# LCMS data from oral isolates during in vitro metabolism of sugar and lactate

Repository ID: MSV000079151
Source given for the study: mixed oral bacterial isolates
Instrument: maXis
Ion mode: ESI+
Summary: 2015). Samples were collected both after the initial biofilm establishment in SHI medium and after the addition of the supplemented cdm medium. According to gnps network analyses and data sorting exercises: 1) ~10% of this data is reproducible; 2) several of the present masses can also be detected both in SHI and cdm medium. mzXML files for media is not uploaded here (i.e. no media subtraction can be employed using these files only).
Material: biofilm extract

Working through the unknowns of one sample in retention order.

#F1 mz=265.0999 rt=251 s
130.998=118 135.908=107 148.095=121 162.978=123 167.057=107 179.004=146 182.087=111 185.072=189(C11H9N2O+ (C5H4O lost)) 205.918=105 206.084=1000 207.093=280(C14H11N2+ (C2H2O2 lost)) 208.079=103 211.073=123(C14H11O2+ (C2H2N2 lost)) 219.092=451(C15H11N2+ (CH2O2 lost)) 220.099=153 239.050=109 247.085=757(C16H11N2O+ (H2O lost)) 248.087=168
Interpretation: Tentative composition C16H13N2O2+.
Ranked candidates for C16H12N2O2 [M+H]+: Perlolyrine, OCc1ccc(-c2nccc3c2[nH]c2ccccc23)o1, p=0.46; none of these, p=0.54

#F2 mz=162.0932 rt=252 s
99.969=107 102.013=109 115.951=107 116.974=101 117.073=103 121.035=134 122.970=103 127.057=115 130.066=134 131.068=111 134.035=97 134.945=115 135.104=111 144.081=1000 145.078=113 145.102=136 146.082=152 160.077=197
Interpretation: Ion C10H12NO+, likely [M+H]+ of C10H11NO; structure open.

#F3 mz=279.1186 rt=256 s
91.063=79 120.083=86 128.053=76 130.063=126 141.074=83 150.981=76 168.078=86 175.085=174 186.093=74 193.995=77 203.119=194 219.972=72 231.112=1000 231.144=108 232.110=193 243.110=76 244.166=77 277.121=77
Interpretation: Neutral losses: CH4S to 231.112.

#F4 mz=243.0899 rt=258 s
111.079=57 139.072=65 143.063=79 145.075=115(C9H9N2+ (C3H2N2O2 lost)) 149.095=60 157.067=90 158.029=67 158.084=58 172.087=541(C10H10N3+ (C2HNO2 lost)) 173.073=62 179.002=70 189.044=58 189.131=68 198.066=385(C11H8N3O+ (CH3NO lost)) 198.142=60 200.082=123(C11H10N3O+ (HNCO lost)) 216.076=171(C11H10N3O2+ (HCN lost)) 243.087=1000(C12H11N4O2+ precursor)
Interpretation: Tentatively lumichrome, Cc1cc2nc3[nH]c(=O)[nH]c(=O)c3nc2cc1C (C12H10N4O2, [M+H]+). Likely class: Pteridines and derivatives.
Ranked candidates for C12H10N4O2 [M+H]+: lumichrome, Cc1cc2nc3[nH]c(=O)[nH]c(=O)c3nc2cc1C, p=0.62; none of these, p=0.38

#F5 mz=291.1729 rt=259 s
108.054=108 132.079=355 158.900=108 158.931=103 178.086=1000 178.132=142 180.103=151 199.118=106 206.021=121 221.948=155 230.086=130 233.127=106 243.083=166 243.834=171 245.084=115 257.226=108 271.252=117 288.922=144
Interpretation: Candidate ion formulas, none certain: C16H23N2O3+, score 0.12.

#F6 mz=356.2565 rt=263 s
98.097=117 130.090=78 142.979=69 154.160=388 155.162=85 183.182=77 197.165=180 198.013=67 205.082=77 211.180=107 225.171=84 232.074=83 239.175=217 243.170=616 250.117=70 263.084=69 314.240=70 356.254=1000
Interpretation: Fragments with one fitting formula: 154.160 C10H20N+, 98.097 C6H12N+. Candidate ion formulas, none certain: C18H34N3O4+, score 0.26.

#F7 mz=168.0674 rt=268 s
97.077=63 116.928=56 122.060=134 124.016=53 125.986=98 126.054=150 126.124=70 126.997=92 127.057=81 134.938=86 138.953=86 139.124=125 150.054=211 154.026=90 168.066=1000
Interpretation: Ion C8H10NO3+, likely [M+H]+ of C8H9NO3; structure open.

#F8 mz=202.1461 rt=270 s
101.949=104 103.075=97(C5H11O2+ (C5H9NO lost)) 115.949=97 131.972=99 132.102=1000(C6H14NO2+ (C4H6O lost)) 144.997=96 156.139=471(C9H18NO+ (CH2O2 lost)) 157.142=104 158.970=183 159.086=105 160.097=91(C7H14NO3+ (C3H6 lost)) 160.959=105 166.164=89 171.090=105 176.975=91 176.990=122 179.015=91 200.130=104
Interpretation: Tentative composition C10H20NO3+.

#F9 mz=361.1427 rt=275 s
198.086=92 199.088=102(C12H11N2O+) 199.122=89(C13H15N2+) 200.096=122 213.102=400(C13H13N2O+) 241.090=132 255.111=239(C15H15N2O2+) 256.095=126(C15H14NO3+) 271.105=97 273.122=671(C15H17N2O3+ (C3H4O3 lost)) 283.105=233(C16H15N2O3+ (C2H6O3 lost)) 290.928=89 301.118=290(C16H17N2O4+ (C2H4O2 lost)) 302.123=117 315.125=140 333.142=187(C17H21N2O5+ (CO lost)) 343.131=123(C18H19N2O5+ (H2O lost)) 361.139=1000(C18H21N2O6+ precursor)
Interpretation: Tentative composition C18H21N2O6+.
Ranked candidates for C18H20N2O6 [M+H]+: O=C(O)CCN1CCC(=O)c2cc3c(cc21)N(CCC(=O)O)CCC3=O, p=0.13; none of these, p=0.87

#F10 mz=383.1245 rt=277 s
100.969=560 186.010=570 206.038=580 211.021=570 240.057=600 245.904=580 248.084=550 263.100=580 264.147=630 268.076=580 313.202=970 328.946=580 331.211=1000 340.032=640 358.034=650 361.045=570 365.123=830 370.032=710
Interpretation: Tentative composition C18H20N2NaO6+. This ion alone may not settle the call.

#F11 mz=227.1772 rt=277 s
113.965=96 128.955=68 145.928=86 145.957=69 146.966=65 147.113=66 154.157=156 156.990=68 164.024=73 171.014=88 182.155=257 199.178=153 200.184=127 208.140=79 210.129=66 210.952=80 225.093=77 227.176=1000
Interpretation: Composition C12H23N2O2+; not identified further. A better scan would help confirm this.

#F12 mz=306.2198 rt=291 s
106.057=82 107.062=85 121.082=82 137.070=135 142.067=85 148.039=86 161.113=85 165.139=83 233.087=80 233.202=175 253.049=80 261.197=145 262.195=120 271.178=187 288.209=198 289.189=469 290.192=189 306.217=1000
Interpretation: Neutral losses: H2O to 288.209, CH3NO to 261.197. Fragments with one fitting formula: 165.139 C10H17N2+.

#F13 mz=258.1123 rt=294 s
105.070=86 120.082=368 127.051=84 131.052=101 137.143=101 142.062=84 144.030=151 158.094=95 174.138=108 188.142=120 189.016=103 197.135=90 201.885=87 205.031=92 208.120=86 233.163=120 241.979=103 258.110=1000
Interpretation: Composition C13H17NNaO3+; not identified further. This ion alone may not settle the call.

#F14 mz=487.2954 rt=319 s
130.070=186 132.081=346(C9H10N+) 133.081=193 143.082=150(C6H11N2O2+) 188.143=421(C13H18N+) 189.150=174 215.138=596(C10H19N2O3+) 216.136=193 228.146=189 229.131=242 230.133=162 245.165=333(C15H21N2O+) 273.160=392(C16H21N2O2+) 274.162=135 275.157=120(C12H23N2O5+) 332.181=123 374.207=272 487.290=1000(C26H39N4O5+ precursor)
Interpretation: Ion C26H39N4O5+, likely [M+H]+ of C26H38N4O5; structure open. A better scan would help confirm this.

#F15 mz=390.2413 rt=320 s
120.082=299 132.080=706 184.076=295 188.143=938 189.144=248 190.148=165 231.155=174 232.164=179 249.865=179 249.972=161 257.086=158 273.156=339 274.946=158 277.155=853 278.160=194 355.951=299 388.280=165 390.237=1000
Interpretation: Candidate ion formulas, none certain: C21H32N3O4+, score 0.09.

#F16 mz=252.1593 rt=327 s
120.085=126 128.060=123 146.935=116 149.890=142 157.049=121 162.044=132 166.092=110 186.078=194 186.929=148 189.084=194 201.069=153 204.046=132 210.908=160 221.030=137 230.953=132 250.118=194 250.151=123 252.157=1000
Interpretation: Composition C12H23NNaO3+; not identified further. This ion alone may not settle the call. Some main peaks are unassigned, so the spectrum may be mixed.

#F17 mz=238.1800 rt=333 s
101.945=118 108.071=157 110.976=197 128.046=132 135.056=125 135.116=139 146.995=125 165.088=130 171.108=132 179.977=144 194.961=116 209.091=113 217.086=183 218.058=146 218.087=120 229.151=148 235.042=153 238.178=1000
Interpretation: Tentative composition C12H25NNaO2+. This ion alone may not settle the call. Some main peaks are unassigned, so the spectrum may be mixed.

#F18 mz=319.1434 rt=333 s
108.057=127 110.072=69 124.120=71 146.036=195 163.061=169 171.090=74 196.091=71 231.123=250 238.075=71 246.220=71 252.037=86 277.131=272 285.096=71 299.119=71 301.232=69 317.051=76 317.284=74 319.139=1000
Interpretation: Neutral losses: C2H2O to 277.131. Candidate ion formulas, none certain: C20H19N2O2+, score 0.26.

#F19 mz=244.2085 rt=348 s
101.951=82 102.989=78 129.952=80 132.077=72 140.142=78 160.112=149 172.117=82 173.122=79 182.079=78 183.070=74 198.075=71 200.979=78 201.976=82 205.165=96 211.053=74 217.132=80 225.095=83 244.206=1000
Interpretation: Tentative composition C17H26N+. A better scan would help confirm this.

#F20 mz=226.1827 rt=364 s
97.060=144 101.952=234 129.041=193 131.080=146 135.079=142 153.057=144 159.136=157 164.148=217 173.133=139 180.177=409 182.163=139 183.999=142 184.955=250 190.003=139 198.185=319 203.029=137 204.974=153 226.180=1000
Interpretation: Tentative composition C13H24NO2+. A better scan would help confirm this. Some main peaks are unassigned, so the spectrum may be mixed.

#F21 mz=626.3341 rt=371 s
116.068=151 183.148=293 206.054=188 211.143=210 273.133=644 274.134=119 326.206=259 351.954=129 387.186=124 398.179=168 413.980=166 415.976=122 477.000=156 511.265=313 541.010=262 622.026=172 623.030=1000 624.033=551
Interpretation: Composition C31H44N7O7+; not identified further. A better scan would help confirm this. Some main peaks are unassigned, so the spectrum may be mixed.

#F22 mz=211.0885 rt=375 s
98.056=82 115.053=91(C9H7+ (C4H4N2O lost)) 120.089=53 124.122=48 125.990=49 129.060=51 131.000=52 139.054=48(C11H7+ (C2H4N2O lost)) 143.995=65 162.011=51 167.059=115(C11H7N2+ (C2H4O lost)) 169.076=526(C11H9N2+ (C2H2O lost)) 171.056=49(C10H7N2O+ (C3H4 lost)) 180.095=63 192.070=73 193.077=295(C13H9N2+ (H2O lost)) 194.077=100 211.086=1000(C13H11N2O+ precursor)
Interpretation: Ion C13H11N2O+, likely [M+H]+ of C13H10N2O; structure open.
Ranked candidates for C13H10N2O [M+H]+: 1-acetyl beta carboline, CC(=O)c1nccc2c1[nH]c1ccccc12, p=0.40; none of these, p=0.60

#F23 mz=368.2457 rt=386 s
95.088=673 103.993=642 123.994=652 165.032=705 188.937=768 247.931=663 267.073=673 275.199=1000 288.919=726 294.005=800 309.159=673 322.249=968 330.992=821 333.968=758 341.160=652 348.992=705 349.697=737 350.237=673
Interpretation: Tentative composition C20H34NO5+. Some main peaks are unassigned, so the spectrum may be mixed.

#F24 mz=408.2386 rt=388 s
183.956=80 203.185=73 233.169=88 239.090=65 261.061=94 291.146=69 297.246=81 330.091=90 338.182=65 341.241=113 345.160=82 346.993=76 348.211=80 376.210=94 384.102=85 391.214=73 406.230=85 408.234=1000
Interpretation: Tentative composition C20H35NNaO6+. This ion alone may not settle the call.

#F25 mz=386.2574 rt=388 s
107.085=199(C8H11+) 109.064=121(C7H9O+) 133.101=138(C10H13+) 149.136=139 193.126=158 229.157=121 257.183=204 258.201=123 267.909=132 275.200=491(C18H27O2+) 276.203=119 304.240=204 322.092=119 332.224=282(C20H30NO3+ (3 H2O lost)) 350.232=1000(C20H32NO4+ (2 H2O lost)) 351.236=227 368.242=509(C20H34NO5+ (H2O lost)) 369.241=186
Interpretation: Tentative composition C20H36NO6+.
